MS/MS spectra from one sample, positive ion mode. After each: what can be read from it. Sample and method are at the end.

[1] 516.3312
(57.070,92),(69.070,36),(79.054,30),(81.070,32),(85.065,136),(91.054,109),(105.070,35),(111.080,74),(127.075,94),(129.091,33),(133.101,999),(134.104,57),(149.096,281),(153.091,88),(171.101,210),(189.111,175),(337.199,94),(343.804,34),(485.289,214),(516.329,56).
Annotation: Losses from the precursor: CH5N to 485.289. Formula candidates: C30H46NO6+ 0.59. Under C30H46NO6+: fragments: 485.289 C29H41O6+, 337.199 C19H29O5+, 189.111 C9H17O4+, 171.101 C9H15O3+, 153.091 C9H13O2+, 149.096 C10H13O+, 133.101 C10H13+, 127.075 C7H11O2+, 111.080 C7H11O+, 91.054 C7H7+, 85.065 C5H9O+, 57.070 C4H9+. tR 329 s.

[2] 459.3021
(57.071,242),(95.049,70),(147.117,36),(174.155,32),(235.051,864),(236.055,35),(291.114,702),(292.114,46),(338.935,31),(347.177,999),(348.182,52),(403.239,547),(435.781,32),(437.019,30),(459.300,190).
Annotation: C28H44O3P+; most likely C28H43O3P as [M+H]+. No structure assigned. Class: Benzene and substituted derivatives. tR 411 s.
Assigned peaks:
459.300 precursor
403.239 C24H36O3P+ loss of C4H8
347.177 C20H28O3P+ loss of C8H16
291.114 C16H20O3P+ loss of C12H24
235.051 C12H12O3P+
57.071 C4H9+
Structure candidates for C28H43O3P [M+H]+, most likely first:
0.49 bis(2,4-ditert-butylphenyl) hydrogen phosphite, CC(C)(C)c1ccc(OP(O)Oc2ccc(C(C)(C)C)cc2C(C)(C)C)c(C(C)(C)C)c1
0.03 bis(3,5-ditert-butylphenyl) hydrogen phosphite, CC(C)(C)c1cc(OP(O)Oc2cc(C(C)(C)C)cc(C(C)(C)C)c2)cc(C(C)(C)C)c1
0.03 bis(3,4-ditert-butylphenyl) hydrogen phosphite, CC(C)(C)c1ccc(OP(O)Oc2ccc(C(C)(C)C)c(C(C)(C)C)c2)cc1C(C)(C)C
0.45 other

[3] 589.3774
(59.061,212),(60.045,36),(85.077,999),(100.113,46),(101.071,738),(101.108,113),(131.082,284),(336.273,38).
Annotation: By mass alone: 101.108 C5H13N2+, 101.071 C4H9N2O+, 85.077 C4H9N2+, 59.061 C2H7N2+. tR 413 s.

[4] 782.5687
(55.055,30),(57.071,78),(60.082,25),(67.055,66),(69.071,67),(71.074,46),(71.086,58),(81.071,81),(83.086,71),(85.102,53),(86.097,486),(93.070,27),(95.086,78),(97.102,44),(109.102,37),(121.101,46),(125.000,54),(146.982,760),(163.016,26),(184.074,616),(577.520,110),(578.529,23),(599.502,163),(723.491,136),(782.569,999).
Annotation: C42H82NNaO8P+; most likely C42H82NO8P as [M+Na]+. No structure assigned. Class: Glycerophospholipids. tR 418 s.
Assigned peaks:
782.569 precursor
723.491 C39H73NaO8P+ loss of C3H9N
146.982 C2H5NaO4P+
121.101 C9H13+
109.102 C8H13+
97.102 C7H13+
95.086 C7H11+
86.097 C5H12N+
85.102 C6H13+
83.086 C6H11+
81.071 C6H9+
71.086 C5H11+
69.071 C5H9+
67.055 C5H7+
57.071 C4H9+

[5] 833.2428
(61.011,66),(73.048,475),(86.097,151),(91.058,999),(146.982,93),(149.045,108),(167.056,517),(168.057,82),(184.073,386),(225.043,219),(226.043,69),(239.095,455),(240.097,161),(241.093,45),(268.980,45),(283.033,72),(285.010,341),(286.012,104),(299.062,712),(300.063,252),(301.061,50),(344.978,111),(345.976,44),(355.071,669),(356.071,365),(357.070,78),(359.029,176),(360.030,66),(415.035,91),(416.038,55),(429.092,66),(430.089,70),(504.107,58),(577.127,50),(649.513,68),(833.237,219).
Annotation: Reads as siloxane background ion. tR 425 s.

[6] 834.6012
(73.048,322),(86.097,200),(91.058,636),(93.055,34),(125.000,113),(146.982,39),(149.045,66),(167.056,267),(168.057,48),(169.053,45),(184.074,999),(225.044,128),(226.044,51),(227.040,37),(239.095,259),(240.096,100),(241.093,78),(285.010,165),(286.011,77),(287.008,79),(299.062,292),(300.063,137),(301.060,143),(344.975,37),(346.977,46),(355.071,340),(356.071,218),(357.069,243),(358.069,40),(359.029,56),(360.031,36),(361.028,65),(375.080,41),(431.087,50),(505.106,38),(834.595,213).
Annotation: C48H85NO8P+; most likely C48H84NO8P as [M+H]+. No structure assigned. tR 433 s.
Assigned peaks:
834.595 precursor
355.071 C19H16O5P+
301.060 C16H14O4P+
287.008 C14H8O5P+
239.095 C15H13NO2+•
225.044 C13H7NO3+•
184.074 C5H15NO4P+
149.045 C5H9O5+
125.000 C2H6O4P+
86.097 C5H12N+

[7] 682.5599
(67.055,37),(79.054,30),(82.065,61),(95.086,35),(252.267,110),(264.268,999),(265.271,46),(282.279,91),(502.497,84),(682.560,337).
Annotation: A weak lead: HexCer 34:1;O2, C40H77NO8, [M+H-H2O]+. This ion alone may not settle the call. tR 453 s.
Assigned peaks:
682.560 precursor
502.497 C34H64NO+ loss of C6H12O6
282.279 C18H36NO+
264.268 C18H34N+
252.267 C17H34N+
82.065 C5H8N+

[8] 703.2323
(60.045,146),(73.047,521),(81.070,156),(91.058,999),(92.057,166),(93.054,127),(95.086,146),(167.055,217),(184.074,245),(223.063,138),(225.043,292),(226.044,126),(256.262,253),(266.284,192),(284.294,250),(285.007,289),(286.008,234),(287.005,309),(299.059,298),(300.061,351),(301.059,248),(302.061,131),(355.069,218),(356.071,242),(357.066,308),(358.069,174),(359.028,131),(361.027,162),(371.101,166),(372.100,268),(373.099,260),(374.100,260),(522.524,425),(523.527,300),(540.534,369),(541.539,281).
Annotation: By mass alone: 95.086 C7H11+, 93.054 C3H9O3+, 81.070 C6H9+, 60.045 C2H6NO+. tR 463 s.

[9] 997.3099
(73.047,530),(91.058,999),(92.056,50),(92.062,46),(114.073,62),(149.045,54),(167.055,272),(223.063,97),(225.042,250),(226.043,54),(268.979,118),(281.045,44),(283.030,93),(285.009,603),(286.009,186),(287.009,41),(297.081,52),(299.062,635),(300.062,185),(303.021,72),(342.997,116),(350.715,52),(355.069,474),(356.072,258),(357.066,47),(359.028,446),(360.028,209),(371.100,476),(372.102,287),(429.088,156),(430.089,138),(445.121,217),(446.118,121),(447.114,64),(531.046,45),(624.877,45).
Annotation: Reads as siloxane background ion. tR 467 s.

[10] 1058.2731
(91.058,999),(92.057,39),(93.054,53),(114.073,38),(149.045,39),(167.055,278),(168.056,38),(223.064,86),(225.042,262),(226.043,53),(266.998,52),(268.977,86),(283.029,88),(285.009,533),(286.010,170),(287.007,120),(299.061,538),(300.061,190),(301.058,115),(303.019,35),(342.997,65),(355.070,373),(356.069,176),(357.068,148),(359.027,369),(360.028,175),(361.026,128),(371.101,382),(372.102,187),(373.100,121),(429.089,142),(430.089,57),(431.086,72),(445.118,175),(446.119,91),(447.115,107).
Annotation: Reads as siloxane background ion. tR 472 s.

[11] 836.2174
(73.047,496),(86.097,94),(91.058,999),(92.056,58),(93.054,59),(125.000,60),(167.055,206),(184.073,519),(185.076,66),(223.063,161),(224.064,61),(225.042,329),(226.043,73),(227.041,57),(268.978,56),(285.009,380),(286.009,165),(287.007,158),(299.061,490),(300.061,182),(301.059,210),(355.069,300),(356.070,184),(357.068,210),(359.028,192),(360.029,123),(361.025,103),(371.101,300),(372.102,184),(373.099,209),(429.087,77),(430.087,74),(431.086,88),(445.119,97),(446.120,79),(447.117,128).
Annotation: By mass alone: 93.054 C3H9O3+, 86.097 C5H12N+. tR 481 s.

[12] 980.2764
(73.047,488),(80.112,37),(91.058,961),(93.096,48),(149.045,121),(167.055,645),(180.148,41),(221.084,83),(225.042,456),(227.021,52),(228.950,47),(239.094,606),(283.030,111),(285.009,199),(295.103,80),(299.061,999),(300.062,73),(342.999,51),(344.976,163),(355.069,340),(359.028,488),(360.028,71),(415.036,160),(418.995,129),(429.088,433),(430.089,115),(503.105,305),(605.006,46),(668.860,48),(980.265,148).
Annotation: Reads as siloxane background ion. tR 486 s.

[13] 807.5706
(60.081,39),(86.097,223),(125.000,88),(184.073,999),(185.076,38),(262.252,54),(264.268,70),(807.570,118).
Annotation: Likely the lipid PC 38:6 (C46H80NO8P, [M+H]+). The selected precursor is its M+1 isotope peak. tR 497 s.

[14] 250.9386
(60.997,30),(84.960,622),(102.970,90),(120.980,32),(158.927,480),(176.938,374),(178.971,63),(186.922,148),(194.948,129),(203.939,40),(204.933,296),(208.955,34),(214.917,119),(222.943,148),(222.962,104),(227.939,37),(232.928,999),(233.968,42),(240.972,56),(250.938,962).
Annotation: Reads as inorganic or metal-containing ion. tR 523 s.

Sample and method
Organism or sample type: Homo sapiens
Sample: material: cancer cell extract; treatment: optimized drug combination (Rapta-C, erlotinib, metformin, parthenolide); method: positive mode LC-MS, Q Exactive
Data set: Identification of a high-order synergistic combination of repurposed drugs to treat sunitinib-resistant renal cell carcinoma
